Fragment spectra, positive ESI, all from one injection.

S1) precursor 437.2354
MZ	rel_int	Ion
98.9841	16
145.8746	2
199.1696	4	C12H23O2+
227.2010	18	C14H27O2+
322.8666	8
368.8745	7
380.1953	2
386.8884	2
437.2359	100	precursor
-> [M+Na]+ of C18H38O10, probably Nonaethylene glycol, OCCOCCOCCOCCOCCOCCOCCOCCOCCO. Likely class: Organooxygen compounds. Another ion of the same compound would help confirm this. Estimated probability 0.83. tR 6.7 min.

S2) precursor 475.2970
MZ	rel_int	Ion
57.0704	21	C4H9+
251.0466	86	C12H12O4P+
307.1088	71	C16H20O4P+
308.1116	4
363.1723	100	C20H28O4P+
364.1752	9
419.2347	13	C24H36O4P+ (loss of C4H8)
-> Likely formula C28H43O4P ([M+H]+, ion C28H44O4P+). Estimated probability 0.90. tR 6.8 min.
Candidates for C28H43O4P [M+H]+, with the chance of each: bis(2,4-ditert-butylphenyl) hydrogen phosphate, CC(C)(C)c1ccc(OP(=O)(O)Oc2ccc(C(C)(C)C)cc2C(C)(C)C)c(C(C)(C)C)c1 (30%); bis(2,6-ditert-butylphenyl) hydrogen phosphate, CC(C)(C)c1cccc(C(C)(C)C)c1OP(=O)(O)Oc1c(C(C)(C)C)cccc1C(C)(C)C (7%); CC(C)(C)CC(C)(C)c1ccc(OP(=O)(O)Oc2ccc(C(C)(C)CC(C)(C)C)cc2)cc1 (4%); bis(3,5-ditert-butylphenyl) hydrogen phosphate, CC(C)(C)c1cc(OP(=O)(O)Oc2cc(C(C)(C)C)cc(C(C)(C)C)c2)cc(C(C)(C)C)c1 (3%); not listed (56%)

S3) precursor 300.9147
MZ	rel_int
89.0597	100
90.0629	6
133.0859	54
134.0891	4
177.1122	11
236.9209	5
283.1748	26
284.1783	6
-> Likely inorganic or metal-containing ion. A better scan would help confirm this. Estimated probability 0.78. tR 6.9 min.

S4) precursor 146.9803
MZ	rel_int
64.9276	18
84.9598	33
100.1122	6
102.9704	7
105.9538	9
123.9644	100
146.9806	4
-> Likely inorganic or metal-containing ion. Estimated probability 0.80. tR 6.9 min.

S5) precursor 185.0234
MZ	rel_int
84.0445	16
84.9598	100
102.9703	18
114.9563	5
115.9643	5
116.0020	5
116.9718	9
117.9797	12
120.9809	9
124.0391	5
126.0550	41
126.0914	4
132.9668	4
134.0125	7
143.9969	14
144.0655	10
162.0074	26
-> Reads as calcium adduct ion (CaC5H9N2O3+). Estimated probability 0.68. tR 6.8 min.

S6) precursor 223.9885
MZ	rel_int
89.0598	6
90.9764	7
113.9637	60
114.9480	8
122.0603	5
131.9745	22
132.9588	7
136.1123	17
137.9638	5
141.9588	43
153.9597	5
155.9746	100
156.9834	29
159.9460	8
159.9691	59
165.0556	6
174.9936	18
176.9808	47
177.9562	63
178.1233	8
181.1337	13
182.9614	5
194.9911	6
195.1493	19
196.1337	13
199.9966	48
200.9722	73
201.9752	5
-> Likely inorganic or metal-containing ion. Estimated probability 0.80. tR 6.9 min.

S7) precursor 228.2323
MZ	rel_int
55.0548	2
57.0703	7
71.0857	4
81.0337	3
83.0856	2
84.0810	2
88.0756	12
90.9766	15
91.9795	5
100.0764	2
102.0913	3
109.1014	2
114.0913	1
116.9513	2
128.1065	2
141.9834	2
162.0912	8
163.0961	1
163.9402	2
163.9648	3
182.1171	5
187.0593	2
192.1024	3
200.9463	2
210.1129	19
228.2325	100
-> The ion is C14H30NO+. A better scan would help confirm this. tR 6.7 min.

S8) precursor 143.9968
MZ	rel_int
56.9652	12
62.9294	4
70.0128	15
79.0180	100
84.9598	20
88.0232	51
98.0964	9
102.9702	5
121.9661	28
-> Likely inorganic or metal-containing ion. A better scan would help confirm this. Estimated probability 0.78. tR 6.9 min.

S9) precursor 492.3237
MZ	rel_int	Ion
57.0704	10	C4H9+
251.0465	45	C12H12O4P+
307.1087	56	C16H20O4P+
308.1121	4
363.1722	100	C20H28O4P+
364.1755	9
419.2346	36	C24H36O4P+ (loss of C4H11N)
420.2377	4
475.2970	10	C28H44O4P+ (loss of NH3)
-> [M+NH4]+ of C28H43O4P; best candidate, uncertain: bis(2,4-ditert-butylphenyl) hydrogen phosphate, CC(C)(C)c1ccc(OP(=O)(O)Oc2ccc(C(C)(C)C)cc2C(C)(C)C)c(C(C)(C)C)c1. Likely class: Organic phosphoric acids and derivatives. Estimated probability 0.64. tR 6.8 min.
Candidates for C28H43O4P [M+NH4]+, with the chance of each: bis(2,4-ditert-butylphenyl) hydrogen phosphate, CC(C)(C)c1ccc(OP(=O)(O)Oc2ccc(C(C)(C)C)cc2C(C)(C)C)c(C(C)(C)C)c1 (64%); bis(2,6-ditert-butylphenyl) hydrogen phosphate, CC(C)(C)c1cccc(C(C)(C)C)c1OP(=O)(O)Oc1c(C(C)(C)C)cccc1C(C)(C)C (4%); bis(3,5-ditert-butylphenyl) hydrogen phosphate, CC(C)(C)c1cc(OP(=O)(O)Oc2cc(C(C)(C)C)cc(C(C)(C)C)c2)cc(C(C)(C)C)c1 (3%); not listed (29%)

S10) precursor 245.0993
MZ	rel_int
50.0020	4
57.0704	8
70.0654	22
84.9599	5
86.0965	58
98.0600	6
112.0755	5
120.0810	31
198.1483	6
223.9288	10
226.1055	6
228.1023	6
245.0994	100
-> By mass alone: 120.0810 C8H10N+, 98.0600 C5H8NO+, 86.0965 C5H12N+, 70.0654 C4H8N+, 57.0704 C4H9+. Formula: undetermined. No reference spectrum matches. tR 6.8 min.

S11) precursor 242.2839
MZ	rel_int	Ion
57.0704	51	C4H9+
69.0702	5	C5H9+
71.0858	30	C5H11+
81.9153	5
84.9597	9
85.1011	26	C6H13+
88.0758	6
95.0852	6
113.1553	5
145.0500	5
147.1893	5
186.0907	6
196.1326	21
197.0123	6
200.2005	26
242.2838	100	precursor
-> The ion is C16H36N+. A better scan would help confirm this. Estimated probability 0.98. tR 6.9 min.

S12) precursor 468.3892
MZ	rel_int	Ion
89.0598	100
133.0861	55
135.0028	23
177.1125	18
180.8642	4
268.8364	4
283.1753	54	C12H27O7+
-> Likely formula C24H50O7 ([M+NH4]+, ion C24H54NO7+). Estimated probability 0.88. tR 6.8 min.
Candidates for C24H50O7 [M+NH4]+, with the chance of each: Hexaethylene glycol monododecyl ether, CCCCCCCCCCCCOCCOCCOCCOCCOCCOCCO (15%); CCCCCCCCCCC(C)OCCOCCOCCOCCOCCOCCO (in silico) (5%); CCCCCCCC(CCCC)OCCOCCOCCOCCOCCOCCO (4%); not listed (76%)

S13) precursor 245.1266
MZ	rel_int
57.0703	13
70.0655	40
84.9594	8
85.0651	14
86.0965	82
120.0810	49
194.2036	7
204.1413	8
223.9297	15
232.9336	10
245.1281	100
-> By mass alone: 120.0810 C8H10N+, 86.0965 C5H12N+, 85.0651 C5H9O+, 70.0655 C4H8N+, 57.0703 C4H9+. Formula: undetermined. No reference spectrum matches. tR 6.9 min.

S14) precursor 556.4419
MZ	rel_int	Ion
89.0598	100	C4H9O2+
133.0858	63	C6H13O3+
177.1123	18	C8H17O4+
371.2283	22	C16H35O9+
-> Likely Octaethylene glycol monododecyl ether, CCCCCCCCCCCCOCCOCCOCCOCCOCCOCCOCCOCCO or a close isomer (C28H58O9, [M+NH4]+). Likely class: Organooxygen compounds. Estimated probability 0.74. tR 6.8 min.
Candidates for C28H58O9 [M+NH4]+, with the chance of each: Octaethylene glycol monododecyl ether, CCCCCCCCCCCCOCCOCCOCCOCCOCCOCCOCCOCCO (74%); not listed (26%)

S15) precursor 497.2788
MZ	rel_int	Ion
171.1383	2
385.1542	2	C20H27NaO4P+
441.2162	23	C24H35NaO4P+ (loss of C4H8)
442.2239	1
497.2794	100	precursor
-> [M+Na]+ of C28H43O4P; best candidate, uncertain: bis(2,4-ditert-butylphenyl) hydrogen phosphate, CC(C)(C)c1ccc(OP(=O)(O)Oc2ccc(C(C)(C)C)cc2C(C)(C)C)c(C(C)(C)C)c1. Another ion of the same compound would help confirm this. Estimated probability 0.50. tR 6.8 min.

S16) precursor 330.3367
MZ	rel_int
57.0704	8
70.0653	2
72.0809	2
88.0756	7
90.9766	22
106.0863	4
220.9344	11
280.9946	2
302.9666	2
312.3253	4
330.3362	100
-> The ion is C20H44NO2+. tR 6.9 min.

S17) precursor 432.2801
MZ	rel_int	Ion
89.0598	100	C4H9O2+
133.0859	58	C6H13O3+
177.1119	17	C8H17O4+
415.2532	11	C18H39O10+ (loss of NH3)
-> [M+NH4]+ of C18H38O10, probably Nonaethylene glycol, OCCOCCOCCOCCOCCOCCOCCOCCOCCO. Estimated probability 0.88. tR 6.9 min.
Candidates for C18H38O10 [M+NH4]+, with the chance of each: Nonaethylene glycol, OCCOCCOCCOCCOCCOCCOCCOCCOCCO (88%); not listed (12%)

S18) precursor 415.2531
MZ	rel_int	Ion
73.0287	11	C3H5O2+
89.0598	100	C4H9O2+
119.0856	13	C9H11+
133.0859	48	C6H13O3+
177.1124	9	C8H17O4+
-> [M+H]+ of C18H38O10, probably Nonaethylene glycol, OCCOCCOCCOCCOCCOCCOCCOCCOCCO. Estimated probability 0.88. tR 6.8 min.
Candidates for C18H38O10 [M+H]+, with the chance of each: Nonaethylene glycol, OCCOCCOCCOCCOCCOCCOCCOCCOCCO (88%); not listed (12%)

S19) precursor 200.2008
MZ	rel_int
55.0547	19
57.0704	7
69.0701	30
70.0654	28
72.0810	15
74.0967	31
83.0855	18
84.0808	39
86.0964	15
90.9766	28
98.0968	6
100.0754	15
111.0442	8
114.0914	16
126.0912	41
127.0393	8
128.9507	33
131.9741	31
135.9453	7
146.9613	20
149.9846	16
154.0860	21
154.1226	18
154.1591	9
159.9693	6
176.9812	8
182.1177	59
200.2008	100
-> Tentative composition C12H26NO+. tR 6.9 min.

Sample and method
Acquired on: Q Exactive
Sample metadata: blank injection
Study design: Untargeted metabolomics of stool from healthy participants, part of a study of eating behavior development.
Method: C18 RP-UHPLC, Q Exactive, positive mode
Study: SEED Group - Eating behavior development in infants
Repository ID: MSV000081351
